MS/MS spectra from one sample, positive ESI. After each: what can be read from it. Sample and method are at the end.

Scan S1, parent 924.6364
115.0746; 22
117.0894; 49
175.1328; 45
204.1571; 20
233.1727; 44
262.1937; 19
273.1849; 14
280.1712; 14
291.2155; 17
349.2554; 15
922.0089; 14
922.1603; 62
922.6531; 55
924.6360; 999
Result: No confident formula. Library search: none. Observed at 533 s.

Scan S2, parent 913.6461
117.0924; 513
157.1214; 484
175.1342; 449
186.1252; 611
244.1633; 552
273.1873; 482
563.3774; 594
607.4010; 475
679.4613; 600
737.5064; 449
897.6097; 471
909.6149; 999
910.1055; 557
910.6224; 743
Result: No confident formula. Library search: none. Observed at 534 s.

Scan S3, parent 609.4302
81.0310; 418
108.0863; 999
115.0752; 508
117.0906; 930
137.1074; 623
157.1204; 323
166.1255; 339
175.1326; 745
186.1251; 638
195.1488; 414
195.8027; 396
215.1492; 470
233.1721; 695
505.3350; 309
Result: Fragments with one fitting formula: 137.1074 C8H13N2+, 117.0906 C6H13O2+, 115.0752 C6H11O2+. No confident formula. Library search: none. Observed at 534 s.

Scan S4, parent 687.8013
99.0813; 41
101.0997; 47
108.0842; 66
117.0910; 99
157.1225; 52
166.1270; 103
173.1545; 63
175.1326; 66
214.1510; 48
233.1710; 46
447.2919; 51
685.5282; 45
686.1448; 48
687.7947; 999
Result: Fragments with one fitting formula: 157.1225 C9H17O2+, 117.0910 C6H13O2+. No confident formula. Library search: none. Observed at 535 s.

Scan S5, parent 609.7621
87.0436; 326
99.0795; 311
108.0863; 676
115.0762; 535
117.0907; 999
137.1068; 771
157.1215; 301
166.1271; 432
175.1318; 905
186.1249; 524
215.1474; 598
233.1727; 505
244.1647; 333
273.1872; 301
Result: Fragments with one fitting formula: 137.1068 C8H13N2+, 117.0907 C6H13O2+, 87.0436 C4H7O2+. No confident formula. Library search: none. Observed at 535 s.

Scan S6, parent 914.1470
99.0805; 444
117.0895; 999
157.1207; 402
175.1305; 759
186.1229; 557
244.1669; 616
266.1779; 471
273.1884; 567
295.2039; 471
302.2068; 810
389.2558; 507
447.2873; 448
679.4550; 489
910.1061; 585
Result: Fragments with one fitting formula: 99.0805 C6H11O+. No confident formula. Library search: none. Observed at 535 s.

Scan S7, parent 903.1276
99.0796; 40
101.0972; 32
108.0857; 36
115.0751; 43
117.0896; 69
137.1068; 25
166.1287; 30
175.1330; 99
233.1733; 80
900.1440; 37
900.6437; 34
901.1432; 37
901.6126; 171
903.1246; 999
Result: Fragments with one fitting formula: 137.1068 C8H13N2+, 115.0751 C6H11O2+. No confident formula. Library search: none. Observed at 536 s.

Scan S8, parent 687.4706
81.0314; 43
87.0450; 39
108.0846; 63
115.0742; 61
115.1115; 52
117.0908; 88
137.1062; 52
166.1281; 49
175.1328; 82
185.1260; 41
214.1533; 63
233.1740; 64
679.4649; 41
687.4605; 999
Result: Fragments with one fitting formula: 117.0908 C6H13O2+, 115.1115 C7H15O+. No confident formula. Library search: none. Observed at 537 s.

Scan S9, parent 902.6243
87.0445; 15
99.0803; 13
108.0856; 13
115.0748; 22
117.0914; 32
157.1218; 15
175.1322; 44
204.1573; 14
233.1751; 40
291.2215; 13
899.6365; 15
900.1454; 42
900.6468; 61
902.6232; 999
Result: Fragments with one fitting formula: 117.0914 C6H13O2+, 99.0803 C6H11O+, 87.0445 C4H7O2+. No confident formula. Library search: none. Observed at 538 s.

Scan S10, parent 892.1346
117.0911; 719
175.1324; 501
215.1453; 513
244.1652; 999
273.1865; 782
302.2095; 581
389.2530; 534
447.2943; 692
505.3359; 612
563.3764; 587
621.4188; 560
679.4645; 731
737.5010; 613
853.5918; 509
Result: Fragments with one fitting formula: 117.0911 C6H13O2+. No confident formula. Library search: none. Observed at 538 s.

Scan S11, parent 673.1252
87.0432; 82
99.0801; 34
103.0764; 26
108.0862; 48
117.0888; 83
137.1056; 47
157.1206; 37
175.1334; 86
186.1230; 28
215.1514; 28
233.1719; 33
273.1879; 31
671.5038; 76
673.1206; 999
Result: Fragments with one fitting formula: 99.0801 C6H11O+, 87.0432 C4H7O2+. No confident formula. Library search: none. Observed at 538 s.

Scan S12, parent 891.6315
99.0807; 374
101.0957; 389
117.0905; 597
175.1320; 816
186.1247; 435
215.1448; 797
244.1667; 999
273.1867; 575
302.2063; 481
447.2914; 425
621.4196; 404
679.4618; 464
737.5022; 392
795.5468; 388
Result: Fragments with one fitting formula: 99.0807 C6H11O+. No confident formula. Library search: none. Observed at 538 s.

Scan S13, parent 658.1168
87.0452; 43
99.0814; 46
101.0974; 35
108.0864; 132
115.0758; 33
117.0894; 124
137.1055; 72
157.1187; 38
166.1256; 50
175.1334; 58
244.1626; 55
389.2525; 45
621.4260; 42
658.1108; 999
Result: Fragments with one fitting formula: 115.0758 C6H11O2+. No confident formula. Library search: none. Observed at 539 s.

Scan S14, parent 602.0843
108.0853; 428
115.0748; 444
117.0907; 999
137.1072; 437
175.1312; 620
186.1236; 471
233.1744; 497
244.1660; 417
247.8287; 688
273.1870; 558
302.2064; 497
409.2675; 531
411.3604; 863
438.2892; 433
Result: Fragments with one fitting formula: 137.1072 C8H13N2+, 117.0907 C6H13O2+. No confident formula. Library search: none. Observed at 539 s.

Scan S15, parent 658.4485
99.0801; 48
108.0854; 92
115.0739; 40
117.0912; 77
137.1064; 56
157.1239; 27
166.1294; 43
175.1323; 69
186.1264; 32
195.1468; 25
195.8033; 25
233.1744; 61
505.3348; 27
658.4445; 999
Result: Fragments with one fitting formula: 137.1064 C8H13N2+, 117.0912 C6H13O2+, 99.0801 C6H11O+. No confident formula. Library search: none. Observed at 540 s.

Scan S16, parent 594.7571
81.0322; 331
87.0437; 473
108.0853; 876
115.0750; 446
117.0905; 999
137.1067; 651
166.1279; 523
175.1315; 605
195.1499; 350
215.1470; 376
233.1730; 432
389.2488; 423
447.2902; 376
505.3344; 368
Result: Fragments with one fitting formula: 137.1067 C8H13N2+, 115.0750 C6H11O2+, 87.0437 C4H7O2+. No confident formula. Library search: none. Observed at 540 s.

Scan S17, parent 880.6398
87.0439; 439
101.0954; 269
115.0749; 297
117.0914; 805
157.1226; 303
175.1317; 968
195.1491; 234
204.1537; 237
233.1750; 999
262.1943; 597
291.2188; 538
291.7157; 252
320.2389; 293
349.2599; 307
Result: Fragments with one fitting formula: 157.1226 C9H17O2+, 117.0914 C6H13O2+, 87.0439 C4H7O2+. No confident formula. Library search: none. Observed at 541 s.

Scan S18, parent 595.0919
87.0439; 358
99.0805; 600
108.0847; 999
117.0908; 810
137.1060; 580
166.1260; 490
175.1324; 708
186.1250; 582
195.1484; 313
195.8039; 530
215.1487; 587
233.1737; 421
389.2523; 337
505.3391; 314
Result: Fragments with one fitting formula: 117.0908 C6H13O2+, 99.0805 C6H11O+, 87.0439 C4H7O2+. No confident formula. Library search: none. Observed at 541 s.

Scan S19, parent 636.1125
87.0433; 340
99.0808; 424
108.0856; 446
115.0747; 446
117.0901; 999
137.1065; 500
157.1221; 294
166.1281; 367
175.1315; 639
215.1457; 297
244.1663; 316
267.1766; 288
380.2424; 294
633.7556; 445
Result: Fragments with one fitting formula: 157.1221 C9H17O2+, 137.1065 C8H13N2+, 99.0808 C6H11O+, 87.0433 C4H7O2+. No confident formula. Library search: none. Observed at 543 s.

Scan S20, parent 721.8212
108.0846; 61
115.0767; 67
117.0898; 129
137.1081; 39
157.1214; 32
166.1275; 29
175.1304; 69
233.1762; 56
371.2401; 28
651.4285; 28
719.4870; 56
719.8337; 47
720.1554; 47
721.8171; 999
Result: No confident formula. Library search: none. Observed at 543 s.

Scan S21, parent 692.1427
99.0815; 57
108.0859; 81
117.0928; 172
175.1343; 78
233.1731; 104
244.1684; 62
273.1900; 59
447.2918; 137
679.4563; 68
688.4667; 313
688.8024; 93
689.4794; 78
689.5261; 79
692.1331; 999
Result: No confident formula. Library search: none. Observed at 543 s.

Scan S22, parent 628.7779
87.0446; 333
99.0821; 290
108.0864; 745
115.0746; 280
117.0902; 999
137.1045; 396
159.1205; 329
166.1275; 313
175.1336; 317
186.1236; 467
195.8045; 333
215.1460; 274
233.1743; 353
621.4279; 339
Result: Fragments with one fitting formula: 87.0446 C4H7O2+. No confident formula. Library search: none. Observed at 544 s.

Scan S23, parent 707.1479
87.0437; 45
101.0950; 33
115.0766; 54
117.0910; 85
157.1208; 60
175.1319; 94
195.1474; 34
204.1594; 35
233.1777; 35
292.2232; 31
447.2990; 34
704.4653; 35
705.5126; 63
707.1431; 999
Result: Fragments with one fitting formula: 117.0910 C6H13O2+, 87.0437 C4H7O2+. No confident formula. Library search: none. Observed at 545 s.

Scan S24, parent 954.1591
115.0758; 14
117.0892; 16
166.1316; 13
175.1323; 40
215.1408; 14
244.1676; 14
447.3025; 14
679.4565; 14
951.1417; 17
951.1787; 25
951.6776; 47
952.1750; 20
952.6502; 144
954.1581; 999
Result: Fragments with one fitting formula: 115.0758 C6H11O2+. No confident formula. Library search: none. Observed at 546 s.

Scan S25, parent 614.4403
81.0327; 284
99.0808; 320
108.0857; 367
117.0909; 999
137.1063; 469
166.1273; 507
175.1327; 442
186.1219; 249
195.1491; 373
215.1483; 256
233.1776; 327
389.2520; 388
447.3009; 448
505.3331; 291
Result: Fragments with one fitting formula: 117.0909 C6H13O2+, 99.0808 C6H11O+. No confident formula. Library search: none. Observed at 548 s.

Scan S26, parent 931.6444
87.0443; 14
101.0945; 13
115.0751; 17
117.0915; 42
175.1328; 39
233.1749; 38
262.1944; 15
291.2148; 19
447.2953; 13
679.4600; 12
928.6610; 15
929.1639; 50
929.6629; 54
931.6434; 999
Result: Fragments with one fitting formula: 117.0915 C6H13O2+, 115.0751 C6H11O2+, 87.0443 C4H7O2+. No confident formula. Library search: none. Observed at 548 s.

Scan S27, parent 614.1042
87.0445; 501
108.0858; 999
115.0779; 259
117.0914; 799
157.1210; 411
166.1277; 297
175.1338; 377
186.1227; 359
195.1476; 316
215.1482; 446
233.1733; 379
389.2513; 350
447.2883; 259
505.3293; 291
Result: Fragments with one fitting formula: 117.0914 C6H13O2+, 87.0445 C4H7O2+. No confident formula. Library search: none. Observed at 548 s.

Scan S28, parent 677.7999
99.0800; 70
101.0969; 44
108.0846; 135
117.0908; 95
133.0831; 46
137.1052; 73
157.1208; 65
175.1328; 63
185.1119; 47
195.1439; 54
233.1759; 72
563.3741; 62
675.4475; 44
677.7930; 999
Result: Fragments with one fitting formula: 117.0908 C6H13O2+. No confident formula. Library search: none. Observed at 548 s.

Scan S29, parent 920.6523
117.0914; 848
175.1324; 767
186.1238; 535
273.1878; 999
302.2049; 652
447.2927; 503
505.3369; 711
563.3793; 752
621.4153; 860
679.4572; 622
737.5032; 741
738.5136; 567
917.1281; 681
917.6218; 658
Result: Fragments with one fitting formula: 117.0914 C6H13O2+. No confident formula. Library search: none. Observed at 548 s.
